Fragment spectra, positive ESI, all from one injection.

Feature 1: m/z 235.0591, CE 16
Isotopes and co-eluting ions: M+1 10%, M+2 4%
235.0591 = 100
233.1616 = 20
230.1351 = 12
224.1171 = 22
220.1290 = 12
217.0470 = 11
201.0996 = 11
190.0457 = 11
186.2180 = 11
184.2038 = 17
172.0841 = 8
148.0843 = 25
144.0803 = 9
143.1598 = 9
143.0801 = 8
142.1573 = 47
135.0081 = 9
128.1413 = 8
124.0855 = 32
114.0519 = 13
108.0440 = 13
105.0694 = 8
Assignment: By mass alone: 143.0801 C6H11N2O2+, 124.0855 C6H10N3+, 105.0694 C8H9+. Observed at 22.4 min.

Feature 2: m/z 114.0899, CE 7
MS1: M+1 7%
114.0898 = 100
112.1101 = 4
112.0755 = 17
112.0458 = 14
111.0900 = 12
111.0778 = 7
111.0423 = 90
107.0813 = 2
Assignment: Composition C6H12NO+; not identified further. Possibly formed in the source. Observed at 22.4 min.

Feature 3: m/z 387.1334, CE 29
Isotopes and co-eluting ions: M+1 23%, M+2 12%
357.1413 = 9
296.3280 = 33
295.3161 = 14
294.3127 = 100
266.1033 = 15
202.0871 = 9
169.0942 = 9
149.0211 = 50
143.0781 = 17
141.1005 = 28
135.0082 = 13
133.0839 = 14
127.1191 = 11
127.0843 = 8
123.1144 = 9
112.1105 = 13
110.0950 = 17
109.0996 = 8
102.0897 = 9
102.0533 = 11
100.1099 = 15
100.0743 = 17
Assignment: By mass alone: 112.1105 C7H14N+, 110.0950 C7H12N+, 109.0996 C8H13+, 102.0533 C4H8NO2+. Observed at 22.4 min.

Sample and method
Source: Homo sapiens
Mass spectrometer: Agilent 6550 QTOF
Material: follicular fluid
Method: HILIC positive mode
Run details: sample source: Follicular fluid; fertility status: Control
Study: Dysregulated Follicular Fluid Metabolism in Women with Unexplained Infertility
